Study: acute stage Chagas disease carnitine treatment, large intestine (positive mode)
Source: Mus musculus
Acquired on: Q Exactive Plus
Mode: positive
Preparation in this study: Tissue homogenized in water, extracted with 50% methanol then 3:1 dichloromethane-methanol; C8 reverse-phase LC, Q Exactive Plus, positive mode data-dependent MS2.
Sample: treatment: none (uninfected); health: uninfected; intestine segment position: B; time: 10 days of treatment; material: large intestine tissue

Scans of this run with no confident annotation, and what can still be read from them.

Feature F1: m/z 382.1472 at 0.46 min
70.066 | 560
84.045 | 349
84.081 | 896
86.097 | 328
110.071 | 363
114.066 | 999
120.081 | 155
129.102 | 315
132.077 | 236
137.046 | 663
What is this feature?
Ranked ion formulas (unconfirmed): C14H20N7O6+, score 0.10. By mass alone: 120.081 C8H10N+, 114.066 C4H8N3O+, 110.071 C5H8N3+, 86.097 C5H12N+, 84.081 C5H10N+, 84.045 C4H6NO+, 70.066 C4H8N+. Often a marker: 120.081 (phenylalanine immonium), 110.071 (histidine immonium), 86.097 (leucine or isoleucine immonium); isomers are possible.

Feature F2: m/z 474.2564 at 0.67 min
70.066 | 999 [C4H8N+]
72.081 | 665 [C4H10N+]
84.045 | 480 [C4H6NO+]
84.081 | 793 [C5H10N+]
86.097 | 650 [C5H12N+]
116.071 | 183 [C5H10NO2+]
120.081 | 187 [C8H10N+]
129.102 | 372 [C6H13N2O+]
244.092 | 157 [C9H14N3O5+]
474.259 | 225 [precursor]
Annotation?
Ion C20H36N5O8+, likely [M+H]+ of C20H35N5O8; structure open. Confidence 0.73.

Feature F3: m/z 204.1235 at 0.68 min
58.066 | 133 [C3H8N+]
72.081 | 154 [C4H10N+]
84.081 | 360 [C5H10N+]
85.029 | 478 [C4H5O2+]
86.097 | 535 [C5H12N+]
112.112 | 999 [C7H14N+ (C2H4O4 lost)]
129.139 | 790
132.102 | 390 [C6H14NO2+ (C3H4O2 lost)]
146.060 | 327
188.071 | 366
Identity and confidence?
Composition C9H18NO4+; not identified further. A better scan would help confirm this. Confidence 0.98.

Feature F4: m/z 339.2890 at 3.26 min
55.055 | 449 [C4H7+]
57.034 | 219 [C3H5O+]
57.071 | 296 [C4H9+]
67.055 | 459 [C5H7+]
69.070 | 544 [C5H9+]
81.070 | 546 [C6H9+]
83.086 | 344 [C6H11+]
95.086 | 491 [C7H11+]
97.101 | 211 [C7H13+]
339.289 | 999 [precursor]
Annotation?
Best ion formula, uncertain: C19H40NaO3+. This ion alone may not settle the call. Confidence 0.82.

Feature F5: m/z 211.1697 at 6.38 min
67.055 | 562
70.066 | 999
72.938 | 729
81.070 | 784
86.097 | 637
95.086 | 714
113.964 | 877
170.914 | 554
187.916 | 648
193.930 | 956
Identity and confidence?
By mass alone: 95.086 C7H11+, 81.070 C6H9+, 67.055 C5H7+.
